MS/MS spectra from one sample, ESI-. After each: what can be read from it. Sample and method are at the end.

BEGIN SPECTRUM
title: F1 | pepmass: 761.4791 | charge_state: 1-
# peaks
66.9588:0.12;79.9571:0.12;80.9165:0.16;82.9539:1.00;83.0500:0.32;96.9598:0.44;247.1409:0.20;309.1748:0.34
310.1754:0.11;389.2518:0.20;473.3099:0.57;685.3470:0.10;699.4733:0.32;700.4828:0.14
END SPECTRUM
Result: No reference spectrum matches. No formula scored well. Small ions: 83.0500 C5H7O-. RT 27.7 min. Collision energy 77.

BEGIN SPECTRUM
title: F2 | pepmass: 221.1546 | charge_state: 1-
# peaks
58.0294:0.03;71.0500:0.01 C4H7O- (C10H14O lost);79.9572:0.02;92.0664:0.02;127.0761:0.01 C7H11O2- (C7H10 lost);148.0527:0.02;149.0600:0.01 C9H9O2- (C5H12 lost);151.0775:0.01
164.0839:0.04 C10H12O2-•;190.0505:0.02;205.1229:0.07 C13H17O2- (CH4 lost);206.1267:0.02;207.1386:0.03 C13H19O2- (CH2 lost);221.1544:1.00 C14H21O2- precursor
END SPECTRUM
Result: [M-H]- of C14H22O2; best candidate, uncertain: 2,5-Di-tert-butylhydroquinone, CC(C)(C)c1cc(O)c(C(C)(C)C)cc1O. (p = 0.63). RT 27.7 min. Collision energy 77.
Chance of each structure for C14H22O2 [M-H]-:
- 2,5-Di-tert-butylhydroquinone, CC(C)(C)c1cc(O)c(C(C)(C)C)cc1O (63%)
- 2,6-Di-tert-butylhydroquinone, CC(C)(C)c1cc(O)cc(C(C)(C)C)c1O (6%)
- something else (31%)

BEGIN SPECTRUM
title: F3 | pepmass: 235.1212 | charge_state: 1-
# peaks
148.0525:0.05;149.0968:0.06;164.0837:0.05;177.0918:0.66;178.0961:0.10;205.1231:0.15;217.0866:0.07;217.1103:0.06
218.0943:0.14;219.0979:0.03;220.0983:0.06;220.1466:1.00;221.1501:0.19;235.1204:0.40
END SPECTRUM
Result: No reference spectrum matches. No formula scored well. Precursor loses NH3 to 218.0943. RT 27.7 min. Collision energy 77.

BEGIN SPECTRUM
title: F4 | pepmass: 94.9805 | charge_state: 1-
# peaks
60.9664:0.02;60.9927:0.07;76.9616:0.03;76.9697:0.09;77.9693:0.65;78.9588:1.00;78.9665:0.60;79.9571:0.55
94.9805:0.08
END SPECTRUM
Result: Reads as inorganic or metal-containing ion. (p = 0.80). RT 27.7 min. Collision energy 77.

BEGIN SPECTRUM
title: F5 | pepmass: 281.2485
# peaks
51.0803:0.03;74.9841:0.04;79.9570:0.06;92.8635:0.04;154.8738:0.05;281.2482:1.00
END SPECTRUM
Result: The ion is C18H33O2-. RT 27.8 min. Collision energy 77.

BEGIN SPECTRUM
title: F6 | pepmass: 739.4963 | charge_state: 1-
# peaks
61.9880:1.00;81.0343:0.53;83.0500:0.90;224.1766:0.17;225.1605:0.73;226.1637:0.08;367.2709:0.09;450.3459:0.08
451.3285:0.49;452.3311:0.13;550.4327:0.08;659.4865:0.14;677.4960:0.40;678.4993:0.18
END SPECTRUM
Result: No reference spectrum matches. No formula scored well. Small ions: 83.0500 C5H7O-, 81.0343 C5H5O-. RT 27.8 min. Collision energy 77.

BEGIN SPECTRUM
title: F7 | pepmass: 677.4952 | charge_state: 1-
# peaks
81.0344:0.55 C5H5O-;83.0500:1.00 C5H7O-;92.0650:0.09;125.0719:0.07 C6H9N2O-;207.1510:0.08;224.1769:0.15 C12H22N3O-;225.1607:0.63 C12H21N2O2-;226.1637:0.09
433.3161:0.05 C24H41N4O3-;450.3417:0.07;451.3287:0.39 C24H43N4O4-;452.3319:0.10;659.4896:0.09;677.4940:0.17 C36H65N6O6- precursor
END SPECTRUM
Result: Tentative composition C36H65N6O6-. (p = 0.81). RT 27.8 min. Collision energy 77.

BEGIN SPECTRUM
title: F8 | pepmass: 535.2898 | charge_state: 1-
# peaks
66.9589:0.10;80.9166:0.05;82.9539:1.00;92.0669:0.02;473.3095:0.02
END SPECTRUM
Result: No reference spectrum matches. Candidate ion formulas, none certain: C24H44ClN4O7- (77% of fragment height). RT 27.8 min. Collision energy 77.

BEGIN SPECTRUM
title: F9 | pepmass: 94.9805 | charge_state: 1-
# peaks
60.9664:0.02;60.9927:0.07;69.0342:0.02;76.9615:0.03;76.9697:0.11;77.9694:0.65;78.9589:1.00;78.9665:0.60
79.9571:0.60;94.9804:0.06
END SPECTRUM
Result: Reads as inorganic or metal-containing ion. (p = 0.80). RT 27.8 min. Collision energy 77.

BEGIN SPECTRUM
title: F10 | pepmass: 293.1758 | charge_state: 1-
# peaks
71.0135:0.08 C3H3O2-;79.9572:0.08;96.9598:0.19;148.0527:0.07;177.0920:0.25 C11H13O2- (C6H12O2 lost);188.9394:0.07;192.1154:0.09;205.1235:0.09 C13H17O2- (C4H8O2 lost)
218.0940:0.07;220.1466:0.71 C14H20O2-•;221.1542:1.00 C14H21O2- (C3H4O2 lost);222.1584:0.17;235.1206:0.35;236.1046:0.37 C13H16O4-•
END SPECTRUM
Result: Tentative composition C17H25O4-. This spectrum alone may not be enough to confirm it. (p = 0.84). RT 27.8 min. Collision energy 77.
Chance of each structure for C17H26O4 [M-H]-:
- CC(C)(C)C1=CC(O)(CCC(=O)O)C=C(C(C)(C)C)C1=O (17%)
- (3,5-ditert-butyl-4-hydroxyphenyl) 3-hydroxypropanoate, CC(C)(C)c1cc(OC(=O)CCO)cc(C(C)(C)C)c1O (3%)
- something else (80%)

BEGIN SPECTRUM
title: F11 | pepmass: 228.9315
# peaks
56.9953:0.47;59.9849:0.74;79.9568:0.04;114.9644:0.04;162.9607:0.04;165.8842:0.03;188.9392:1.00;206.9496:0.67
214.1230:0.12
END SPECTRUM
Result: Reads as inorganic or metal-containing ion. (p = 0.80) The spectrum may be mixed. RT 27.8 min. Collision energy 77.

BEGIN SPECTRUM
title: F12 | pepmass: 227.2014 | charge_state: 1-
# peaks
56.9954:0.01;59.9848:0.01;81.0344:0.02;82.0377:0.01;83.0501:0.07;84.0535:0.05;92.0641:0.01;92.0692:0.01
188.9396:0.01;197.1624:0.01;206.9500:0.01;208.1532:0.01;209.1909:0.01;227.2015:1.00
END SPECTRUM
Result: C14H27O2-; most likely C14H28O2 as [M-H]-. No structure assigned. RT 27.9 min. Collision energy 77.

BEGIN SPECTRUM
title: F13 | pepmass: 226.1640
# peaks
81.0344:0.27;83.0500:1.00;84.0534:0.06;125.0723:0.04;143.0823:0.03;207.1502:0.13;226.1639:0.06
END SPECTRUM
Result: C12H21N2O2-; most likely C12H22N2O2 as [M-H]-. No structure assigned. The selected precursor is its M+1 isotope peak. (p = 0.91). RT 28.0 min. Collision energy 77.

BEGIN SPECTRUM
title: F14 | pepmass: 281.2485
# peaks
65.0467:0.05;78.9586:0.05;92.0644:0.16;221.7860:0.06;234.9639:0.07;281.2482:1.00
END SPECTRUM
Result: The ion is C18H33O2-. RT 28.0 min. Collision energy 77.

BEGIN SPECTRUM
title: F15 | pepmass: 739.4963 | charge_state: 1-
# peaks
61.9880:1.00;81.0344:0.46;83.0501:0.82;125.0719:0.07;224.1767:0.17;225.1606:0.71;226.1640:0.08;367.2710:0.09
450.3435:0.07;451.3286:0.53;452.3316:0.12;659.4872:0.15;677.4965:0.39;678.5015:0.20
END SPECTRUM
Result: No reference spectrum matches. Candidate ion formulas, none certain: C37H67N6O9- (94% of fragment height). Small ions: 125.0719 C6H9N2O-, 83.0501 C5H7O-, 81.0344 C5H5O-. RT 28.0 min. Collision energy 77.

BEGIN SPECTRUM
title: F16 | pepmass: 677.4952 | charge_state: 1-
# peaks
81.0344:0.59 C5H5O-;83.0501:1.00 C5H7O-;92.0657:0.09;207.1509:0.08 C12H19N2O-;224.1764:0.18 C12H22N3O-;225.1606:0.61 C12H21N2O2-;226.1636:0.07;341.2921:0.07 C18H37N4O2-
433.3165:0.07 C24H41N4O3-;450.3438:0.07 C24H44N5O3-;451.3293:0.37 C24H43N4O4-;452.3328:0.09;659.4850:0.12 C36H63N6O5- (H2O lost);677.4945:0.18 C36H65N6O6- precursor
END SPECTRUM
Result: Tentative composition C36H65N6O6-. (p = 0.81). RT 28.0 min. Collision energy 77.

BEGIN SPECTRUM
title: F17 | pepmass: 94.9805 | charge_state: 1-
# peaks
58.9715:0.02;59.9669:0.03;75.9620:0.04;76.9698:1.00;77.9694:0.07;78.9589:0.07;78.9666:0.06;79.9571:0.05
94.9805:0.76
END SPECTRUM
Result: Reads as inorganic or metal-containing ion. (p = 0.80). RT 28.0 min. Collision energy 77.

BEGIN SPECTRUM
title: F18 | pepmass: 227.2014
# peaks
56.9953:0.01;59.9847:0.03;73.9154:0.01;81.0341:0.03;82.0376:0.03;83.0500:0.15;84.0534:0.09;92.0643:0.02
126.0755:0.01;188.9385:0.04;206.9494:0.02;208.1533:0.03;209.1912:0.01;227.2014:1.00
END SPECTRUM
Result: C14H27O2-; most likely C14H28O2 as [M-H]-. No structure assigned. RT 28.1 min. Collision energy 77.

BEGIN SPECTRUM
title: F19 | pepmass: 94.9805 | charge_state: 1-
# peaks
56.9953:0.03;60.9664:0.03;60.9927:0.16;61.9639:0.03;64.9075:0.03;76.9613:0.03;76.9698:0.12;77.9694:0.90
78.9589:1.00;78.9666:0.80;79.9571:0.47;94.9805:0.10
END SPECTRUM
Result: Reads as inorganic or metal-containing ion. (p = 0.80). RT 28.1 min. Collision energy 77.

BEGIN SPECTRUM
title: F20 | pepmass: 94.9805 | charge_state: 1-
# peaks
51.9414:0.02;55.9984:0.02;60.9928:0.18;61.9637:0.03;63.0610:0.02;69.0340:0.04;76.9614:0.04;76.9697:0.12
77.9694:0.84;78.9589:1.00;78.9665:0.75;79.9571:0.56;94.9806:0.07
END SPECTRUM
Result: Reads as inorganic or metal-containing ion. (p = 0.80). RT 28.1 min. Collision energy 77.

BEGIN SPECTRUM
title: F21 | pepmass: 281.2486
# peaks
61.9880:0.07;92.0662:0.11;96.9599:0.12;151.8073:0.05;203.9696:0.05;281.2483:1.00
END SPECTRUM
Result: The ion is C18H33O2-. RT 28.2 min. Collision energy 77.

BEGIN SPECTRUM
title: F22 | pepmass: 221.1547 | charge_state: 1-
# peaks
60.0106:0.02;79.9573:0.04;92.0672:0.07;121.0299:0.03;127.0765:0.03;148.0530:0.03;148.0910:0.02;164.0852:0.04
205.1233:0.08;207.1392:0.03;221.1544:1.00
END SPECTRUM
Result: C14H21O2-; most likely C14H22O2 as [M-H]-. No structure assigned. RT 28.2 min. Collision energy 77.

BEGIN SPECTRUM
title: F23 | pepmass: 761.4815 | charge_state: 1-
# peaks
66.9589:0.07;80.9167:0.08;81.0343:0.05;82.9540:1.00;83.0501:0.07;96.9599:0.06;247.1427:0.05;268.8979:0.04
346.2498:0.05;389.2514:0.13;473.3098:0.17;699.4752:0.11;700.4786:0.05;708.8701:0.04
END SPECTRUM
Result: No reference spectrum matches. No formula scored well. Small ions: 83.0501 C5H7O-, 81.0343 C5H5O-. RT 28.2 min. Collision energy 77.

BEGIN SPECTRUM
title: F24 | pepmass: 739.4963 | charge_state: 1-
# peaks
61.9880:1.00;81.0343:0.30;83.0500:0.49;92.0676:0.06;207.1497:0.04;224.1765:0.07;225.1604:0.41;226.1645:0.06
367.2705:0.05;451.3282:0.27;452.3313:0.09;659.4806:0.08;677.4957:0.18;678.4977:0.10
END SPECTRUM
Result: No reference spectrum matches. No formula scored well. Small ions: 83.0500 C5H7O-, 81.0343 C5H5O-. RT 28.3 min. Collision energy 77.

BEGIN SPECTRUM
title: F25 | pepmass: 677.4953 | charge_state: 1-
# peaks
81.0344:0.59 C5H5O-;83.0500:1.00 C5H7O-;92.0654:0.11;125.0720:0.06 C6H9N2O-;207.1497:0.08 C12H19N2O-;224.1767:0.14 C12H22N3O-;225.1605:0.63 C12H21N2O2-;226.1638:0.07
433.3155:0.07;450.3432:0.08 C24H44N5O3-;451.3286:0.33 C24H43N4O4-;452.3305:0.11;659.4841:0.09 C36H63N6O5- (H2O lost);677.4929:0.17 C36H65N6O6- precursor
END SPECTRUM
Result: Tentative composition C36H65N6O6-. (p = 0.81). RT 28.3 min. Collision energy 77.

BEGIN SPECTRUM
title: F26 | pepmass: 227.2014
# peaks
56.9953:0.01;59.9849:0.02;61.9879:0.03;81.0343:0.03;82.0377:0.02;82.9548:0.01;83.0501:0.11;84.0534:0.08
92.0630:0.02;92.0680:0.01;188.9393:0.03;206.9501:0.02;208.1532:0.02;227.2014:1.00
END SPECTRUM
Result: The ion is C14H27O2-. RT 28.3 min. Collision energy 77.

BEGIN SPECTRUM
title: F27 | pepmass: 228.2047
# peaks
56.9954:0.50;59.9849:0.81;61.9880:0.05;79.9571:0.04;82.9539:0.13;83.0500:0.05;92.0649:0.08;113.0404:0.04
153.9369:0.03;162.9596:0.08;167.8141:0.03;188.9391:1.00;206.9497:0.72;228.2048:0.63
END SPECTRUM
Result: The ion is C14H27O2-. The selected precursor is its M+1 isotope peak. The spectrum may be mixed. RT 28.3 min. Collision energy 77.

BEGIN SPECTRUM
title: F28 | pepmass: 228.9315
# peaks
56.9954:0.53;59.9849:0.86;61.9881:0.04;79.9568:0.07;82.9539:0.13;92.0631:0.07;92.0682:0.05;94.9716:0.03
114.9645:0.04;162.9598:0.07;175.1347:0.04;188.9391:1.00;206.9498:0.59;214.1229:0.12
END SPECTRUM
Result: Reads as inorganic or metal-containing ion. (p = 0.80) The spectrum may be mixed. RT 28.3 min. Collision energy 77.

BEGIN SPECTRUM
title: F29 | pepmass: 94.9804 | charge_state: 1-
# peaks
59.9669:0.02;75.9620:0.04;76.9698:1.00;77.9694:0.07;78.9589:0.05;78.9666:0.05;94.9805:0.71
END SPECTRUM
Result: Reads as inorganic or metal-containing ion. (p = 0.80). RT 28.4 min. Collision energy 77.

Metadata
Species named by the depositors: Mus musculus
MS platform: Thermo Q Exactive Orbitrap
Preparation in this study: Stool homogenized in 50% acetonitrile, extracted with cold methanol containing labelled internal standards; 10 uL injected on HILIC (ZIC-pHILIC) LC-MS, Q Exactive Orbitrap, full scan with polarity switching, 85-1275 m/z; IDEOM processing.
This injection: material: Feces; chromatography: HILIC; Merck SeQuant ZIC-pHILIC (150 x 2.1mm,5um)
Title: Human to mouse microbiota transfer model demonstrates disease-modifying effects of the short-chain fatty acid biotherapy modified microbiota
